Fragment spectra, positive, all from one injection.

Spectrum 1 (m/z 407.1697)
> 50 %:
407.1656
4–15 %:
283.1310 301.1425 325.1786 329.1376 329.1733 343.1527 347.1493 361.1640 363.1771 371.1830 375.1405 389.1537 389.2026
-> Likely formula C21H26O8 ([M+H]+, ion C21H27O8+). Confidence 0.84. Retention 5.8 min.
Peaks:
407.1656: precursor
375.1405: C20H23O7+ loss of CH4O
363.1771: C20H27O6+ loss of CO2
361.1640: C20H25O6+ loss of CH2O2
347.1493: C19H23O6+ loss of C2H4O2
343.1527: C20H23O5+ loss of CH2O2 + H2O
329.1733: C20H25O4+ loss of CH2O4
329.1376: C19H21O5+ loss of C2H6O3
301.1425: C18H21O4+
283.1310: C18H19O3+

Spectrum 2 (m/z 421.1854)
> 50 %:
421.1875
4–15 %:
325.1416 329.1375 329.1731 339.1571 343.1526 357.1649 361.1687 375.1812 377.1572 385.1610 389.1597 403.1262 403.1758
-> Likely formula C22H28O8 ([M+H]+, ion C22H29O8+). Confidence 0.84. Retention 5.6 min.
Peaks:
421.1875: precursor
403.1758: C22H27O7+ loss of H2O
389.1597: C21H25O7+ loss of CH4O
385.1610: C22H25O6+ loss of 2 H2O
377.1572: C20H25O7+ loss of C2H4O
375.1812: C21H27O6+ loss of CH2O2
343.1526: C20H23O5+ loss of C2H6O3
339.1571: C21H23O4+ loss of CH6O4
329.1731: C20H25O4+ loss of C2H4O4
329.1375: C19H21O5+ loss of C3H8O3
325.1416: C20H21O4+ loss of C2H8O4

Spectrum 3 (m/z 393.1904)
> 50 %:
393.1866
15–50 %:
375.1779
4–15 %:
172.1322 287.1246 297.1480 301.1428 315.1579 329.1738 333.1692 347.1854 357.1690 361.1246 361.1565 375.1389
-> Likely formula C21H28O7 ([M+H]+, ion C21H29O7+). Confidence 0.81. Retention 6.1 min.
Peaks:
393.1866: precursor
375.1779: C21H27O6+ loss of H2O
357.1690: C21H25O5+ loss of 2 H2O
347.1854: C20H27O5+ loss of CH2O2
333.1692: C19H25O5+ loss of C2H4O2
329.1738: C20H25O4+ loss of CH2O2 + H2O
315.1579: C19H23O4+ loss of C2H6O3
301.1428: C18H21O4+ loss of C3H8O3
297.1480: C19H21O3+ loss of C2H8O4
287.1246: C17H19O4+

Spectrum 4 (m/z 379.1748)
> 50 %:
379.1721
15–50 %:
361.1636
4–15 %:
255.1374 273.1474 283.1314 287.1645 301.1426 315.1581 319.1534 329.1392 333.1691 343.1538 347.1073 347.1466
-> Likely formula C20H26O7 ([M+H]+, ion C20H27O7+). Confidence 0.84. Retention 6.2 min.
Peaks:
379.1721: precursor
361.1636: C20H25O6+ loss of H2O
347.1466: C19H23O6+ loss of CH4O
343.1538: C20H23O5+ loss of 2 H2O
333.1691: C19H25O5+ loss of CH2O2
329.1392: C19H21O5+ loss of CH6O2
319.1534: C18H23O5+ loss of C2H4O2
315.1581: C19H23O4+ loss of CH2O2 + H2O
301.1426: C18H21O4+ loss of C2H6O3
287.1645: C18H23O3+ loss of C2H4O4
283.1314: C18H19O3+ loss of C2H8O4
273.1474: C17H21O3+
255.1374: C17H19O2+

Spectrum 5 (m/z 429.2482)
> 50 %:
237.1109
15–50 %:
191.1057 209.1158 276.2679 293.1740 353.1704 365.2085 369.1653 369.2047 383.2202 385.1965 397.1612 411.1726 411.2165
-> Ion formula probably C22H37O8+. This scan alone may not settle the call. Retention 7.2 min.

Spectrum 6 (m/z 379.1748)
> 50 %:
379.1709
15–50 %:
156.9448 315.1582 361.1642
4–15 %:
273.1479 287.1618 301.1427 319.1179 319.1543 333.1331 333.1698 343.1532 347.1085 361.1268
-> Likely formula C20H26O7 ([M+H]+, ion C20H27O7+). Confidence 0.96. Retention 5.3 min.
Peaks:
379.1709: precursor
361.1642: C20H25O6+ loss of H2O
343.1532: C20H23O5+ loss of 2 H2O
333.1698: C19H25O5+ loss of CH2O2
333.1331: C18H21O6+ loss of C2H6O
319.1543: C18H23O5+ loss of C2H4O2
319.1179: C17H19O6+ loss of C3H8O
315.1582: C19H23O4+ loss of CH2O2 + H2O
301.1427: C18H21O4+ loss of C2H6O3
287.1618: C18H23O3+ loss of C2H4O4
273.1479: C17H21O3+

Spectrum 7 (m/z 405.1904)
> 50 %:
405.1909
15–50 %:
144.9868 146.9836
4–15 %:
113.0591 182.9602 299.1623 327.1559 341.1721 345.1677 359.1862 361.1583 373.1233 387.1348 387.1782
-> Likely formula C22H28O7 ([M+H]+, ion C22H29O7+). This scan alone may not settle the call. Confidence 0.78. Retention 6.2 min.
Peaks:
405.1909: precursor
387.1782: C22H27O6+ loss of H2O
359.1862: C21H27O5+ loss of CH2O2
345.1677: C20H25O5+ loss of C2H4O2
341.1721: C21H25O4+ loss of CH2O2 + H2O
327.1559: C20H23O4+ loss of C2H6O3
299.1623: C19H23O3+
113.0591: C6H9O2+

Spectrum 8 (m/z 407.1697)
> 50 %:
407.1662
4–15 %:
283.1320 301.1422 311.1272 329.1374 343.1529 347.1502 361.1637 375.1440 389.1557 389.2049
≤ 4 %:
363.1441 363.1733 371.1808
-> Likely formula C21H26O8 ([M+H]+, ion C21H27O8+). Confidence 0.80. Retention 5.6 min.
Peaks:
407.1662: precursor
389.1557: C21H25O7+ loss of H2O
375.1440: C20H23O7+ loss of CH4O
363.1441: C19H23O7+ loss of C2H4O
361.1637: C20H25O6+ loss of CH2O2
347.1502: C19H23O6+ loss of C2H4O2
343.1529: C20H23O5+ loss of CH2O2 + H2O
329.1374: C19H21O5+ loss of C2H6O3
311.1272: C19H19O4+ loss of C2H8O4
301.1422: C18H21O4+
283.1320: C18H19O3+

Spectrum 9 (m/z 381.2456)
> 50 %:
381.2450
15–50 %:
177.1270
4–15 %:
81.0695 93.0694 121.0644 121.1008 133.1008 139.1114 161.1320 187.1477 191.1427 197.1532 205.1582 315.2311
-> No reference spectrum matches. Ranked ion formulas (unconfirmed): C22H37O3S+ 0.62. Assuming C22H37O3S+: main product ions: 315.2311 C21H31O2+, 205.1582 C14H21O+, 197.1532 C12H21O2+, 191.1427 C13H19O+, 187.1477 C14H19+, 177.1270 C12H17O+, 161.1320 C12H17+, 139.1114 C9H15O+, 133.1008 C10H13+, 121.1008 C9H13+, 121.0644 C8H9O+, 93.0694 C7H9+, 81.0695 C6H9+. Retention 6.9 min.

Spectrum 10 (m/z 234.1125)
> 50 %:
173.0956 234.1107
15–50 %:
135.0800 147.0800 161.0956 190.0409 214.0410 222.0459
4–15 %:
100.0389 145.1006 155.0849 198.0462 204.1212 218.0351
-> Likely formula C13H15NO3 ([M+H]+, ion C13H16NO3+). Confidence 0.87. Retention 7.0 min.
Peaks:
234.1107: precursor
173.0956: C12H13O+ loss of CH3NO2
161.0956: C11H13O+ loss of C2H3NO2
155.0849: C12H11+ loss of CH5NO3
147.0800: C10H11O+ loss of C3H5NO2
145.1006: C11H13+ loss of C2H3NO3
135.0800: C9H11O+ loss of C4H5NO2
100.0389: C4H6NO2+

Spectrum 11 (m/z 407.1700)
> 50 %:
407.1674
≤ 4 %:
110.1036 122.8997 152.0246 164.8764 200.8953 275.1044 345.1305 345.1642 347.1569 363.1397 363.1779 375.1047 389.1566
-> The ion is C21H27O8+. This scan alone may not settle the call. Retention 5.4 min.

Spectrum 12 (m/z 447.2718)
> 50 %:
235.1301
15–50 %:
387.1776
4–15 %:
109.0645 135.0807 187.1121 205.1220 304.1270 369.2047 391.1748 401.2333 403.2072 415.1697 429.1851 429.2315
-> Ion formula probably C24H40NaO6+. This scan alone may not settle the call. Confidence 0.72. Retention 7.5 min.
Peaks:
403.2072: C21H32NaO6+ loss of C3H8
235.1301: C12H20NaO3+
205.1220: C13H17O2+
187.1121: C13H15O+
135.0807: C9H11O+
109.0645: C7H9O+

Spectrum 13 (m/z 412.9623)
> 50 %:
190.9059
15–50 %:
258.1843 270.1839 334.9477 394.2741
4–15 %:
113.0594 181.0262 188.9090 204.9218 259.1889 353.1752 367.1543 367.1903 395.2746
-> Reads as inorganic or metal-containing ion. This scan alone may not settle the call. Confidence 0.78. Retention 5.7 min.

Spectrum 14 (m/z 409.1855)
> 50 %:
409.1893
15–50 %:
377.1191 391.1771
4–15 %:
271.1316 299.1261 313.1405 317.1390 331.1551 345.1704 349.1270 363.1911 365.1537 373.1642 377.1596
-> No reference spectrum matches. No confident formula. Losses from the precursor: CH4O to 377.1596, 2 H2O to 373.1642, CH2O2 + H2O to 345.1704. Retention 5.5 min.

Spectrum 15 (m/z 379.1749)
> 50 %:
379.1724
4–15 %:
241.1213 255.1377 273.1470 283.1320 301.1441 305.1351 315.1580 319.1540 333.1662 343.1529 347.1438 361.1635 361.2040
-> Likely formula C20H26O7 ([M+H]+, ion C20H27O7+). Confidence 0.86. Retention 6.6 min.
Peaks:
379.1724: precursor
361.1635: C20H25O6+ loss of H2O
343.1529: C20H23O5+ loss of 2 H2O
333.1662: C19H25O5+ loss of CH2O2
319.1540: C18H23O5+ loss of C2H4O2
315.1580: C19H23O4+ loss of CH2O2 + H2O
305.1351: C17H21O5+ loss of C3H6O2
301.1441: C18H21O4+ loss of C2H6O3
283.1320: C18H19O3+ loss of C2H8O4
273.1470: C17H21O3+
255.1377: C17H19O2+
241.1213: C16H17O2+

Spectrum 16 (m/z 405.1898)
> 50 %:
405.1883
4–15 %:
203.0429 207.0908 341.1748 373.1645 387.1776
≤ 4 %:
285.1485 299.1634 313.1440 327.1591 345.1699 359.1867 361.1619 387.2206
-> The ion is C22H29O7+. This scan alone may not settle the call. Confidence 0.96. Retention 6.8 min.
Peaks:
405.1883: precursor
387.1776: C22H27O6+ loss of H2O
373.1645: C21H25O6+ loss of CH4O
361.1619: C20H25O6+ loss of C2H4O
359.1867: C21H27O5+ loss of CH2O2
345.1699: C20H25O5+ loss of C2H4O2
341.1748: C21H25O4+ loss of CH2O2 + H2O
327.1591: C20H23O4+ loss of C2H6O3
313.1440: C19H21O4+ loss of C3H8O3
299.1634: C19H23O3+
285.1485: C18H21O3+

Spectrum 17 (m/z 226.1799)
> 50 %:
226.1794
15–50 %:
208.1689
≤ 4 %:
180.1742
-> Likely formula C13H23NO2 ([M+H]+, ion C13H24NO2+). Confidence 0.82. Retention 6.6 min.
Peaks:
226.1794: precursor
208.1689: C13H22NO+ loss of H2O
180.1742: C12H22N+ loss of CH2O2

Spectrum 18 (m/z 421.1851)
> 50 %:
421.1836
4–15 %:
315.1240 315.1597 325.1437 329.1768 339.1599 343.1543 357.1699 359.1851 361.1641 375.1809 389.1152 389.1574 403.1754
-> Likely formula C22H28O8 ([M+H]+, ion C22H29O8+). Confidence 0.85. Retention 6.1 min.
Peaks:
421.1836: precursor
403.1754: C22H27O7+ loss of H2O
389.1574: C21H25O7+ loss of CH4O
375.1809: C21H27O6+ loss of CH2O2
361.1641: C20H25O6+ loss of C2H4O2
359.1851: C21H27O5+ loss of CH2O3
357.1699: C21H25O5+ loss of CH2O2 + H2O
343.1543: C20H23O5+ loss of C2H6O3
339.1599: C21H23O4+ loss of CH6O4
325.1437: C20H21O4+ loss of C2H8O4
315.1597: C19H23O4+

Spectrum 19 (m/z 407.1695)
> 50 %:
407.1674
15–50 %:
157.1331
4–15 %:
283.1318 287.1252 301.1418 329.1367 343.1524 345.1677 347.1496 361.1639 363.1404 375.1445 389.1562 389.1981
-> The ion is C21H27O8+. This scan alone may not settle the call. Confidence 0.92. Retention 5.4 min.
Peaks:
407.1674: precursor
389.1562: C21H25O7+ loss of H2O
375.1445: C20H23O7+ loss of CH4O
363.1404: C19H23O7+ loss of C2H4O
361.1639: C20H25O6+ loss of CH2O2
347.1496: C19H23O6+ loss of C2H4O2
345.1677: C20H25O5+ loss of CH2O3
343.1524: C20H23O5+ loss of CH2O2 + H2O
329.1367: C19H21O5+ loss of C2H6O3
301.1418: C18H21O4+
287.1252: C17H19O4+
283.1318: C18H19O3+

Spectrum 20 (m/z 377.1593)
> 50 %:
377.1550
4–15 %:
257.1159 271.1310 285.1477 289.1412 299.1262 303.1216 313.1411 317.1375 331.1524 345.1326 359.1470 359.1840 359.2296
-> Likely formula C20H24O7 ([M+H]+, ion C20H25O7+). Confidence 0.80. Retention 5.5 min.
Peaks:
377.1550: precursor
359.1470: C20H23O6+ loss of H2O
345.1326: C19H21O6+ loss of CH4O
331.1524: C19H23O5+ loss of CH2O2
317.1375: C18H21O5+ loss of C2H4O2
313.1411: C19H21O4+ loss of CH2O2 + H2O
303.1216: C17H19O5+ loss of C3H6O2
299.1262: C18H19O4+ loss of C2H6O3
289.1412: C17H21O4+ loss of C3H4O3
285.1477: C18H21O3+ loss of C2H4O4
271.1310: C17H19O3+
257.1159: C16H17O3+

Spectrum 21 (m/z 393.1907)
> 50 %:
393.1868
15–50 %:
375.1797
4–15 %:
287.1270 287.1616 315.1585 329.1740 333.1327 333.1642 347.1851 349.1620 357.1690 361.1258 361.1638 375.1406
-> Likely formula C21H28O7 ([M+H]+, ion C21H29O7+). Confidence 0.81. Retention 6.0 min.
Peaks:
393.1868: precursor
375.1797: C21H27O6+ loss of H2O
361.1638: C20H25O6+ loss of CH4O
357.1690: C21H25O5+ loss of 2 H2O
349.1620: C19H25O6+ loss of C2H4O
347.1851: C20H27O5+ loss of CH2O2
333.1327: C18H21O6+ loss of C3H8O
329.1740: C20H25O4+ loss of CH2O2 + H2O
315.1585: C19H23O4+ loss of C2H6O3
287.1616: C18H23O3+
287.1270: C17H19O4+

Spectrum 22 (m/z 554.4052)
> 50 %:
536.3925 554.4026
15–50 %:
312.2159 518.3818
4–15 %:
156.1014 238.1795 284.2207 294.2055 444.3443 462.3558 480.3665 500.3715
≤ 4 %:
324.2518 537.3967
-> Likely formula C31H55NO7 ([M+H]+, ion C31H56NO7+). Confidence 0.72. Retention 7.2 min.
Peaks:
554.4026: precursor
536.3925: C31H54NO6+ loss of H2O
518.3818: C31H52NO5+ loss of 2 H2O
500.3715: C31H50NO4+ loss of 3 H2O
480.3665: C28H50NO5+ loss of C3H6O2
462.3558: C28H48NO4+ loss of C3H8O3
444.3443: C28H46NO3+
324.2518: C19H34NO3+
312.2159: C17H30NO4+
294.2055: C17H28NO3+
284.2207: C16H30NO3+
238.1795: C14H24NO2+
156.1014: C8H14NO2+

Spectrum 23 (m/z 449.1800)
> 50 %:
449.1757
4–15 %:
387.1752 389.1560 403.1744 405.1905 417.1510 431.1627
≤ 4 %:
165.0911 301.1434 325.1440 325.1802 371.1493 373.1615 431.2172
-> Ion formula probably C23H29O9+. This scan alone may not settle the call. Confidence 0.88. Retention 5.8 min.
Peaks:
449.1757: precursor
417.1510: C22H25O8+ loss of CH4O
405.1905: C22H29O7+ loss of CO2
403.1744: C22H27O7+ loss of CH2O2
389.1560: C21H25O7+ loss of C2H4O2
373.1615: C21H25O6+ loss of C2H4O3
371.1493: C21H23O6+ loss of C2H6O3
325.1802: C21H25O3+
325.1440: C20H21O4+
301.1434: C18H21O4+
165.0911: C10H13O2+

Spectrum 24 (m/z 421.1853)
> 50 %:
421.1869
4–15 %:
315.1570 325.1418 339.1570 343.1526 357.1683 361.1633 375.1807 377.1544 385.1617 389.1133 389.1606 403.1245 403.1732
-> Likely formula C22H28O8 ([M+H]+, ion C22H29O8+). Confidence 0.88. Retention 5.6 min.
Peaks:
421.1869: precursor
403.1732: C22H27O7+ loss of H2O
389.1606: C21H25O7+ loss of CH4O
385.1617: C22H25O6+ loss of 2 H2O
375.1807: C21H27O6+ loss of CH2O2
361.1633: C20H25O6+ loss of C2H4O2
357.1683: C21H25O5+ loss of CH2O2 + H2O
343.1526: C20H23O5+ loss of C2H6O3
339.1570: C21H23O4+ loss of CH6O4
325.1418: C20H21O4+ loss of C2H8O4
315.1570: C19H23O4+

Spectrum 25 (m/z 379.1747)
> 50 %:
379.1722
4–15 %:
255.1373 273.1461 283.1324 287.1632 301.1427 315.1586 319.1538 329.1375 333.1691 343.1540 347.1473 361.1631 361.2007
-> Likely formula C20H26O7 ([M+H]+, ion C20H27O7+). Confidence 0.84. Retention 6.5 min.
Peaks:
379.1722: precursor
361.1631: C20H25O6+ loss of H2O
347.1473: C19H23O6+ loss of CH4O
343.1540: C20H23O5+ loss of 2 H2O
333.1691: C19H25O5+ loss of CH2O2
329.1375: C19H21O5+ loss of CH6O2
319.1538: C18H23O5+ loss of C2H4O2
315.1586: C19H23O4+ loss of CH2O2 + H2O
301.1427: C18H21O4+ loss of C2H6O3
287.1632: C18H23O3+ loss of C2H4O4
283.1324: C18H19O3+ loss of C2H8O4
273.1461: C17H21O3+
255.1373: C17H19O2+

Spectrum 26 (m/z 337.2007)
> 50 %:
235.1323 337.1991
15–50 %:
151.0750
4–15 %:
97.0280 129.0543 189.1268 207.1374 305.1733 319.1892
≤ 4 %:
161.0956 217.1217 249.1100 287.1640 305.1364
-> Likely formula C19H28O5 ([M+H]+, ion C19H29O5+). Confidence 0.82. Retention 6.9 min.
Peaks:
337.1991: precursor
319.1892: C19H27O4+ loss of H2O
305.1733: C18H25O4+ loss of CH4O
287.1640: C18H23O3+ loss of CH6O2
235.1323: C14H19O3+
217.1217: C14H17O2+
207.1374: C13H19O2+
189.1268: C13H17O+
151.0750: C9H11O2+
129.0543: C6H9O3+
97.0280: C5H5O2+

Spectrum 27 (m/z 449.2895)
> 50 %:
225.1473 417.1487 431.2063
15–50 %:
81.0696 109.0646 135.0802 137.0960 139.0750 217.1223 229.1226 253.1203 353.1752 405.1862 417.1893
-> The ion at 225.1473 would be the monomer if this is a proton-bound dimer. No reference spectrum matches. No confident formula. Fragments with one fitting formula: 81.0696 C6H9+. Retention 7.4 min.

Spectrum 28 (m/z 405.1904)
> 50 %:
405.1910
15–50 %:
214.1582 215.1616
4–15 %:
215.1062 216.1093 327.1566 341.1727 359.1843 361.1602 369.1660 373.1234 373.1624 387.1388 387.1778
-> Likely formula C22H28O7 ([M+H]+, ion C22H29O7+). Confidence 0.77. Retention 6.2 min.
Peaks:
405.1910: precursor
387.1778: C22H27O6+ loss of H2O
373.1624: C21H25O6+ loss of CH4O
369.1660: C22H25O5+ loss of 2 H2O
359.1843: C21H27O5+ loss of CH2O2
341.1727: C21H25O4+ loss of CH2O2 + H2O
327.1566: C20H23O4+ loss of C2H6O3
215.1062: C14H15O2+

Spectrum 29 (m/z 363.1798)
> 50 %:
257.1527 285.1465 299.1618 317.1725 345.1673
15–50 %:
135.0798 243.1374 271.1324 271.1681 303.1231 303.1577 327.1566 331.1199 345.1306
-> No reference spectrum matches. Ranked ion formulas (unconfirmed): C20H27O6+ 0.82; C21H23N4O2+ 0.15. Top candidate: [M+H]+ of C20H26O6. Assuming C20H27O6+: main product ions: 345.1673 C20H25O5+, 327.1566 C20H23O4+, 317.1725 C19H25O4+, 303.1577 C18H23O4+, 303.1231 C17H19O5+, 299.1618 C19H23O3+, 285.1465 C18H21O3+, 271.1681 C18H23O2+, 271.1324 C17H19O3+, 257.1527 C17H21O2+, 243.1374 C16H19O2+, 135.0798 C9H11O+. Losses from the precursor: H2O to 345.1673, CH2O2 to 317.1725, C2H4O2 to 303.1577, CH2O2 + H2O to 299.1618. Retention 6.0 min.

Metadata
Source given for the study: environmental samples
MS platform: LTQ Orbitrap Elite
Material: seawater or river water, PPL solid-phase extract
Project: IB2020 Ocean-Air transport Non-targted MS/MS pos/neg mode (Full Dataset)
